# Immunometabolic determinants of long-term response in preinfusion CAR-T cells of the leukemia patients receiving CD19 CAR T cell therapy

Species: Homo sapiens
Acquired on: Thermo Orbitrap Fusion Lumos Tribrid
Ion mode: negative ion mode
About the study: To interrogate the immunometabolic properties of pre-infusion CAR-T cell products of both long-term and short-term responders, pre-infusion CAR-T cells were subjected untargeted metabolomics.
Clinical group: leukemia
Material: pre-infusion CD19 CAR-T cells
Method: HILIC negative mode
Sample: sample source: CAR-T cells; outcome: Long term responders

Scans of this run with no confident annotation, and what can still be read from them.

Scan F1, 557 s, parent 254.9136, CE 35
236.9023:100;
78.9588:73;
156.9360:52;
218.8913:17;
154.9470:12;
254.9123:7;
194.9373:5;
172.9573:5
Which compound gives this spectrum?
Likely inorganic or metal-containing ion.

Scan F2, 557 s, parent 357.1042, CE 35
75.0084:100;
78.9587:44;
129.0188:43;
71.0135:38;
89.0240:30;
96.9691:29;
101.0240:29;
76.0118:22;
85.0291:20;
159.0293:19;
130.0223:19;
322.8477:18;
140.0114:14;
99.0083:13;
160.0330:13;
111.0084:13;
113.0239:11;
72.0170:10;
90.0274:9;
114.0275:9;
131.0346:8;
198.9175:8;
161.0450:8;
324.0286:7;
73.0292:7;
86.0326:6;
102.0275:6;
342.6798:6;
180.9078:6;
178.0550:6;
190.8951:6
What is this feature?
Likely Lactobionic acid, O=C(O)C(O)C(O)C(OC1OC(CO)C(O)C(O)C1O)C(O)CO or a close isomer (C12H22O12, [M-H]-).
Peak assignments: 161.0450 C6H9O5- loss of C6H12O7 | 159.0293 C6H7O5- loss of C6H14O7 | 140.0114 C6H4O4-• | 131.0346 C5H7O4- | 129.0188 C5H5O4- | 113.0239 C5H5O3- | 111.0084 C5H3O3- | 101.0240 C4H5O3- | 99.0083 C4H3O3- | 89.0240 C3H5O3- | 85.0291 C4H5O2- | 75.0084 C2H3O3- | 73.0292 C3H5O2- | 71.0135 C3H3O2-
Ranked candidates for C12H22O12 [M-H]-: Lactobionic acid, O=C(O)C(O)C(O)C(OC1OC(CO)C(O)C(O)C1O)C(O)CO 0.31 | melibionic acid, O=C(O)C(O)C(O)C(O)C(O)COC1OC(CO)C(O)C(O)C1O 0.08 | O=C(O)C(O)C(O)C(OC1OC(O)C(CO)C(O)C1O)C(O)CO 0.04 | O=C(OC1(CO)OC(CO)C(O)C1O)C(O)C(O)C(O)C(O)CO 0.04 | O=C(O)C(O)C(O)C(O)C(CO)OC1OC(CO)C(O)C(O)C1O (in silico) 0.04 | something else 0.49

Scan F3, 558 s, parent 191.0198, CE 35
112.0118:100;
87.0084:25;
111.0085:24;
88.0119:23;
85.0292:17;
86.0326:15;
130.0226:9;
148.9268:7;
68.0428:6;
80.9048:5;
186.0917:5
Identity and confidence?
The ion is C6H7O7-. Much of the strong signal is not assigned to this ion.

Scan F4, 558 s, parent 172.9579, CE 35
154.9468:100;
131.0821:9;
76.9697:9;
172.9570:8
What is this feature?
Likely inorganic or metal-containing ion.

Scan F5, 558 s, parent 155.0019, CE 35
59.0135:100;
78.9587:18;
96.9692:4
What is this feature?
Likely inorganic or metal-containing ion. This scan alone may not settle the call.

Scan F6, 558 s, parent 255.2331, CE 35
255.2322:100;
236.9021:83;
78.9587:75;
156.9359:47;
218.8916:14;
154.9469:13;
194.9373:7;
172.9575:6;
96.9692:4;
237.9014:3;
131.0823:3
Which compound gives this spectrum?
Best ion formula, uncertain: C16H31O2-. Much of the strong signal is not assigned to this ion. The spectrum may be mixed.

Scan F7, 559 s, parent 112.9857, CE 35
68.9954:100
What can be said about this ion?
Tentatively Trifluoroacetic acid, O=C(O)C(F)(F)F (C2HF3O2, [M-H]-). Class: Carboxylic acids and derivatives. The spectrum may be mixed.
Peak assignments: 68.9954 CF3- loss of CO2
Ranked candidates for C2HF3O2 [M-H]-: Trifluoroacetic acid, O=C(O)C(F)(F)F 0.58 | 2,2-difluoro-2-hydroxyacetyl fluoride, O=C(F)C(O)(F)F 0.10 | 3,3,4-trifluorodioxetane, FC1OOC1(F)F 0.04 | something else 0.28

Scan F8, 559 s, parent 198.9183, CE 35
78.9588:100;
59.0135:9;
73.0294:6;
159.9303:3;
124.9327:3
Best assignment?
Not annotated.
